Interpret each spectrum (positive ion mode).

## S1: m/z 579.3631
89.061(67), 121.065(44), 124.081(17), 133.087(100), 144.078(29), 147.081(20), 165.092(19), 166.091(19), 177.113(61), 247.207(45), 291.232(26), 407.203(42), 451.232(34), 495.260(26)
By mass alone: 89.061 C4H9O2+. RT 415 s.

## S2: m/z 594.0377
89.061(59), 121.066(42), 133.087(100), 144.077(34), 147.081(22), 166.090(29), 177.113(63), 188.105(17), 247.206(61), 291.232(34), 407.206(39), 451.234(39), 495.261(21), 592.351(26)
By mass alone: 89.061 C4H9O2+. RT 415 s.

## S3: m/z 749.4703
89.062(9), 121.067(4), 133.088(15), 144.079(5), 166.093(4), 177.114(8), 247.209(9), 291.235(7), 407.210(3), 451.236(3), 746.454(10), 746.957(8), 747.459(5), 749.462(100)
By mass alone: 89.062 C4H9O2+. RT 416 s.

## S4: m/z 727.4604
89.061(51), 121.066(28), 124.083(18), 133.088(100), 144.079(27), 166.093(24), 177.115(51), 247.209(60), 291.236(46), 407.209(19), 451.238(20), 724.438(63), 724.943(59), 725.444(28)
Tentative composition C37H68NaO12+. This ion alone may not settle the call. RT 416 s.

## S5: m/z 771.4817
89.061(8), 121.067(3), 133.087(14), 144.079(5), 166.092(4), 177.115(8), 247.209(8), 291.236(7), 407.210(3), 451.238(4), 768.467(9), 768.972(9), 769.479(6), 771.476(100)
By mass alone: 89.061 C4H9O2+. RT 416 s.

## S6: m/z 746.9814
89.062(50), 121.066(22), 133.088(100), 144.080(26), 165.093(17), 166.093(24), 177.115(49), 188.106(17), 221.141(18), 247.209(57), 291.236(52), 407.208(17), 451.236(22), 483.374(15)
By mass alone: 89.062 C4H9O2+. RT 417 s.

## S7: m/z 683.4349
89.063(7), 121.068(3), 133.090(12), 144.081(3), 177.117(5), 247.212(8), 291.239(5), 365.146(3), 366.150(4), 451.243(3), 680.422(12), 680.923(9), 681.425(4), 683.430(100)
Tentative composition C35H64NaO11+. This scan alone may not settle the call. RT 419 s.

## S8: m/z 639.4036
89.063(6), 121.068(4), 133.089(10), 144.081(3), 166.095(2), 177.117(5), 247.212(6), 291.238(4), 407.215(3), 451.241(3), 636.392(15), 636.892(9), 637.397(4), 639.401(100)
Tentative composition C33H60NaO10+. This scan alone may not settle the call. RT 421 s.

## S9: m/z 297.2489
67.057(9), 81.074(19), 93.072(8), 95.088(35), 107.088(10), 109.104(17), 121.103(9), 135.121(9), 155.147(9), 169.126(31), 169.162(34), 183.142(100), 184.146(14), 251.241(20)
Neutral losses: CH2O2 to 251.241. By mass alone: 93.072 C7H9+. RT 424 s.

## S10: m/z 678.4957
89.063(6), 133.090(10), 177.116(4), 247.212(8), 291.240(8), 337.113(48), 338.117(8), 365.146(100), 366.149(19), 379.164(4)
Tentative formulas, best first: C36H72NO8S+ 0.21. RT 428 s.

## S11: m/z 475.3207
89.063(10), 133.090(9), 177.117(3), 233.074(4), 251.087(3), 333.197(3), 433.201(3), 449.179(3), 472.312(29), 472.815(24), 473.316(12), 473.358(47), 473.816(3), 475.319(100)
Tentative composition C27H43N2O5+. This spectrum alone may not be enough to confirm it. Much of the strong signal is not assigned to this ion. RT 434 s.

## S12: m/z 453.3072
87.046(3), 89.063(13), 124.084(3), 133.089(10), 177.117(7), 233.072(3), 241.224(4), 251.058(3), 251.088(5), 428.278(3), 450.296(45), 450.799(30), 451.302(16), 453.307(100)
By mass alone: 87.046 C4H7O2+. RT 435 s.

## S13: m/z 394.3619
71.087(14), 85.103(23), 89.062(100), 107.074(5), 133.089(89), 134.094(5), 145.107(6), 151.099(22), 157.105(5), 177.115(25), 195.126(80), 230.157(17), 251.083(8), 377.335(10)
Neutral losses: NH3 to 377.335. By mass alone: 71.087 C5H11+. RT 453 s.

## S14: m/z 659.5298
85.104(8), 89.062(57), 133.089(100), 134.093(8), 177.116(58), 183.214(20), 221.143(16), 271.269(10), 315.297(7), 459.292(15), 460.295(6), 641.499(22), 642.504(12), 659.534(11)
Tentative composition C39H72NaO6+. This spectrum alone may not be enough to confirm it. Much of the strong signal is not assigned to this ion. RT 456 s.

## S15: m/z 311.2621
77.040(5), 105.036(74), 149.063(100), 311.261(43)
Tentative composition C19H35O3+. This ion alone may not settle the call. Much of the strong signal is not assigned to this ion. RT 460 s.

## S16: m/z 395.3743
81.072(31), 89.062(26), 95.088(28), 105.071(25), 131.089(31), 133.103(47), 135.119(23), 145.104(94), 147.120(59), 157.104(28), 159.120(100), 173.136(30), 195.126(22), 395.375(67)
No annotation. RT 468 s.

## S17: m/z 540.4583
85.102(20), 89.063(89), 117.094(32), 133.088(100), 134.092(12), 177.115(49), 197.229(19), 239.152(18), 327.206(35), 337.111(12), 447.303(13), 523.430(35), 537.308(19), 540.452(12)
Tentative composition C32H62NO5+. This scan alone may not settle the call. RT 473 s.

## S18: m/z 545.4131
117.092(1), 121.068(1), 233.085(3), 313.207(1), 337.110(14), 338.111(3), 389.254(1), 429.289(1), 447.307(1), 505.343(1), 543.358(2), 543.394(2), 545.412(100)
Tentative composition C32H58NaO5+. This ion alone may not settle the call. RT 476 s.

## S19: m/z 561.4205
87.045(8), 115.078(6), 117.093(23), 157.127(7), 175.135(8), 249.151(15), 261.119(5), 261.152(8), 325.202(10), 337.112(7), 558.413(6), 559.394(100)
By mass alone: 117.093 C6H13O2+, 87.045 C4H7O2+. Tentative formulas, best first: C34H57O6+ 0.09. RT 488 s.

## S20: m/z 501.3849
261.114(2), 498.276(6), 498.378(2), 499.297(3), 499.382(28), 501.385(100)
Tentative composition C32H51O4+. What was isolated is the M+2 isotope of that ion. RT 489 s.

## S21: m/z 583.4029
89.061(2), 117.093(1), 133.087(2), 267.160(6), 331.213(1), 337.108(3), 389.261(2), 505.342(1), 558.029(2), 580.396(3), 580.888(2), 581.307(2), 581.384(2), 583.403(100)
By mass alone: 117.093 C6H13O2+, 89.061 C4H9O2+. RT 490 s.

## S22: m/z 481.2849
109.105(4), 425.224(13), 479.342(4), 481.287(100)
Tentative composition C32H37N2O2+. This scan alone may not settle the call. RT 495 s.
Assigned peaks: 425.224 C28H29N2O2+ loss of C4H8; 481.287 C32H37N2O2+ precursor
Ranked candidates for C32H36N2O2 [M+H]+: 4-[4-(4-butoxyanilino)phenyl]-N-(4-butoxyphenyl)aniline, CCCCOc1ccc(Nc2ccc(-c3ccc(Nc4ccc(OCCCC)cc4)cc3)cc2)cc1: 6%; CCCCn1c2cc3c(=O)c4c(C)cc(C)cc4n(CCCC)c3cc2c(=O)c2c(C)cc(C)cc21: 5%; 2,5,9-tributyl-12H-quinolino[2,3-b]acridine-7,14-dione, CCCCc1ccc2[nH]c3cc4c(=O)c5cc(CCCC)ccc5n(CCCC)c4cc3c(=O)c2c1: 3%; something else: 86%

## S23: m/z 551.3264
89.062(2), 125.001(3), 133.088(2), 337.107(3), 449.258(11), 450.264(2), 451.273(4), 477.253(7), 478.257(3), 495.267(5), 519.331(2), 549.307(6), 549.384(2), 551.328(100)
Ion C33H44FN2O4+, likely [M+H]+ of C33H43FN2O4; structure open. This scan alone may not settle the call. RT 507 s.
Assigned peaks: 477.253 C29H34FN2O3+ loss of C4H10O; 495.267 C29H36FN2O4+ loss of C4H8; 551.328 C33H44FN2O4+ precursor
Ranked candidates for C33H43FN2O4 [M+H]+: Cc1nc2c(cc(C3CCC(C)(C)CC3)n2C)c(-c2cc(F)c3c(c2C)CCCO3)c1C(OC(C)(C)C)C(=O)O: 27%; something else: 73%

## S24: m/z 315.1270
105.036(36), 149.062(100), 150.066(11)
Likely Diethylene glycol dibenzoate, O=C(OCCOCCOC(=O)c1ccccc1)c1ccccc1 or a close isomer (C18H18O5, [M+H]+). RT 509 s.
Assigned peaks: 105.036 C7H5O+; 149.062 C9H9O2+
Ranked candidates for C18H18O5 [M+H]+: Diethylene glycol dibenzoate, O=C(OCCOCCOC(=O)c1ccccc1)c1ccccc1: 45%; something else: 55%

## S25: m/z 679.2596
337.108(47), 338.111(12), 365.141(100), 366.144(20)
Tentative formulas, best first: C33H43O15+ 0.40. RT 518 s.

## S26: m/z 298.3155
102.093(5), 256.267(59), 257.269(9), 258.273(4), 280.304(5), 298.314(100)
Neutral losses: C3H6 to 256.267. By mass alone: 102.093 C5H12NO+. RT 524 s.

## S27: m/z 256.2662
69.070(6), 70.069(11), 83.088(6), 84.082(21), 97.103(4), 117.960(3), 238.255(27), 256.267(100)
Neutral losses: H2O to 238.255. By mass alone: 97.103 C7H13+, 84.082 C5H10N+, 69.070 C5H9+. RT 525 s.

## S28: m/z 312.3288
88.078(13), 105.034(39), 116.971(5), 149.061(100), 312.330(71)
The ion is C20H42NO+. This scan alone may not settle the call. RT 535 s.

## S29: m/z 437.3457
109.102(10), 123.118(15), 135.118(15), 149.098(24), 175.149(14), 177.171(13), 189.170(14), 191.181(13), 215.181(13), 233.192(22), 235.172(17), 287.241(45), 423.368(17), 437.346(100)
Ion C30H45O2+, likely [M+H]+ of C30H44O2; structure open. This scan alone may not settle the call. RT 536 s.
Assigned peaks: 109.102 C8H13+; 123.118 C9H15+; 135.118 C10H15+; 175.149 C13H19+; 191.181 C14H23+; 215.181 C16H23+; 233.192 C16H25O+; 235.172 C15H23O2+; 437.346 C30H45O2+ precursor
Ranked candidates for C30H44O2 [M+H]+: CC1CCC2(C)CCC3(C)C(=CC(=O)C4C5(C)C=CC(=O)C(C)(C)C5CCC43C)C2C1C (in silico): 10%; CC1(C)CCC2(C)CCC3(C)C(=CC(=O)C4C5(C)C=CC(=O)C(C)(C)C5CCC43C)C2C1 (in silico): 9%; something else: 81%

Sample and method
Source: Homo sapiens
Mass spectrometer: maXis
Preparation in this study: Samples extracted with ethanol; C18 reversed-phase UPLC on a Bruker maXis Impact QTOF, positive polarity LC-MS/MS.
Material: oral cavity swab
Method: C18 RP-UPLC maXis Impact positive mode
Clinical group: healthy late preterm infant
